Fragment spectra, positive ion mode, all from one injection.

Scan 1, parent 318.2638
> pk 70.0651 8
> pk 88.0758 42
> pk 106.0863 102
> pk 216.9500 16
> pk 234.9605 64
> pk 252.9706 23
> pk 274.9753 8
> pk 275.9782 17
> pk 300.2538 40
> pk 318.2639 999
Likely formula C17H35NO4 ([M+H]+, ion C17H36NO4+). (p = 0.73).
Peak formulas, by exact mass: m/z 318.2639 C17H36NO4+ precursor; m/z 300.2538 C17H34NO3+; m/z 106.0863 C4H12NO2+; m/z 88.0758 C4H10NO+; m/z 70.0651 C4H8N+

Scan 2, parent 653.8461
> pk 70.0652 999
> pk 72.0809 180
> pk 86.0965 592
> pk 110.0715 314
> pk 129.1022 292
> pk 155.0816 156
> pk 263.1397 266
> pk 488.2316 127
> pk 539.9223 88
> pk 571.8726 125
Fragments with one fitting formula: 155.0816 C7H11N2O2+, 129.1022 C6H13N2O+, 110.0715 C5H8N3+, 86.0965 C5H12N+, 72.0809 C4H10N+, 70.0652 C4H8N+.

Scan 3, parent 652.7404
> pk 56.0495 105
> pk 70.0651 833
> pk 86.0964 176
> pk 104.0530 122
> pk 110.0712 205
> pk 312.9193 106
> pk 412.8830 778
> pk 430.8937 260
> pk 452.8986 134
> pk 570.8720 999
Fragments with one fitting formula: 110.0712 C5H8N3+, 86.0964 C5H12N+, 70.0651 C4H8N+, 56.0495 C3H6N+.

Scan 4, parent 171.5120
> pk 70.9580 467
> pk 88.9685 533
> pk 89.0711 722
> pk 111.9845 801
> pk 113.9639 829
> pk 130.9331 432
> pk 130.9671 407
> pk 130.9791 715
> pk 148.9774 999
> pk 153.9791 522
Reads as inorganic or metal-containing ion. (p = 0.80).

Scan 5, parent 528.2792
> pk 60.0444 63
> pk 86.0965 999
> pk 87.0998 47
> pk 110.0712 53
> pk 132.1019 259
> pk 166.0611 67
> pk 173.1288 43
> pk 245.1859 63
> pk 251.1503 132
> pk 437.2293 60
Fragments with one fitting formula: 132.1019 C6H14NO2+, 110.0712 C5H8N3+, 86.0965 C5H12N+, 60.0444 C2H6NO+.

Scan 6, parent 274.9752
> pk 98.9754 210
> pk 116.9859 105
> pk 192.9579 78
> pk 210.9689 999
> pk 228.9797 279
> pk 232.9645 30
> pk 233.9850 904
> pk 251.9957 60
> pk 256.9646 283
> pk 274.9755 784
Reads as inorganic or metal-containing ion. (p = 0.80).

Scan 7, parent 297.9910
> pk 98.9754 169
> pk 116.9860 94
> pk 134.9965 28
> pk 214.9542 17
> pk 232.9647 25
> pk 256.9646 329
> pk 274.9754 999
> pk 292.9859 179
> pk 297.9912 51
Reads as inorganic or metal-containing ion. (p = 0.80).

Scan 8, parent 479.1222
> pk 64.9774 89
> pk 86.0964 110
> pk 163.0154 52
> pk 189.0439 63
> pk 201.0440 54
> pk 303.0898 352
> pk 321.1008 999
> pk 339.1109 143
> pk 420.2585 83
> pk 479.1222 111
Losses from the precursor: C6H8O6 to 303.0898. Fragments with one fitting formula: 86.0964 C5H12N+.

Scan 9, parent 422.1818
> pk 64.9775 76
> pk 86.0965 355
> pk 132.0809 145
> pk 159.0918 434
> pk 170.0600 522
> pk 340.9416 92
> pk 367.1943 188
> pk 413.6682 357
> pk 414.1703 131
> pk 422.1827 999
Fragments with one fitting formula: 159.0918 C10H11N2+, 132.0809 C9H10N+, 86.0965 C5H12N+.

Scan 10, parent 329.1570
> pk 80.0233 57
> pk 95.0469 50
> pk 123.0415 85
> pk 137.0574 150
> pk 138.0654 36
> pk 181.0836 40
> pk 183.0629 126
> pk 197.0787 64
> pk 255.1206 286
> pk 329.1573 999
Likely formula C14H26O7 ([M+Na]+, ion C14H26NaO7+). (p = 0.81).
Peak formulas, by exact mass: m/z 329.1573 C14H26NaO7+ precursor; m/z 255.1206 C11H20NaO5+; m/z 197.0787 C8H14NaO4+; m/z 183.0629 C7H12NaO4+; m/z 181.0836 C8H14NaO3+; m/z 137.0574 C6H10NaO2+; m/z 123.0415 C5H8NaO2+; m/z 95.0469 C4H8NaO+

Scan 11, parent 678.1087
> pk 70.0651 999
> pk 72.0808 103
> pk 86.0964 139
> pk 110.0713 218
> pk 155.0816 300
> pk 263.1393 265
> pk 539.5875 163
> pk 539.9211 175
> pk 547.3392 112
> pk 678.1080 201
Fragments with one fitting formula: 155.0816 C7H11N2O2+, 110.0713 C5H8N3+, 86.0964 C5H12N+, 72.0808 C4H10N+, 70.0651 C4H8N+.

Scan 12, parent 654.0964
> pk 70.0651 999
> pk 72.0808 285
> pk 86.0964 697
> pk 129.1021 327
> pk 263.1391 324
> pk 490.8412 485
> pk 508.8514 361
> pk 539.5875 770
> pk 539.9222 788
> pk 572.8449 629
Fragments with one fitting formula: 129.1021 C6H13N2O+, 86.0964 C5H12N+, 72.0808 C4H10N+, 70.0651 C4H8N+.

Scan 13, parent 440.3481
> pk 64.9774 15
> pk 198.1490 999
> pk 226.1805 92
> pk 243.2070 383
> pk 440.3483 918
Tentative composition C24H46N3O4+. (p = 0.81).
Peak formulas, by exact mass: m/z 440.3483 C24H46N3O4+ precursor; m/z 243.2070 C13H27N2O2+; m/z 226.1805 C13H24NO2+; m/z 198.1490 C11H20NO2+

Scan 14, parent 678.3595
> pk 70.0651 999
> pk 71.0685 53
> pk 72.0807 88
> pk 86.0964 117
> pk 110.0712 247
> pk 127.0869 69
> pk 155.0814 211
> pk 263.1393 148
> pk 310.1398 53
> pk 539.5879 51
Fragments with one fitting formula: 155.0814 C7H11N2O2+, 127.0869 C6H11N2O+, 110.0712 C5H8N3+, 86.0964 C5H12N+, 72.0807 C4H10N+, 70.0651 C4H8N+.

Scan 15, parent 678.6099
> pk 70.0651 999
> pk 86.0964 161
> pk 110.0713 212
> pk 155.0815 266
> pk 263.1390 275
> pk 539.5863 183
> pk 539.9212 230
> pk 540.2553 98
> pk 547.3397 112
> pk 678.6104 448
Fragments with one fitting formula: 155.0815 C7H11N2O2+, 110.0713 C5H8N3+, 86.0964 C5H12N+, 70.0651 C4H8N+.
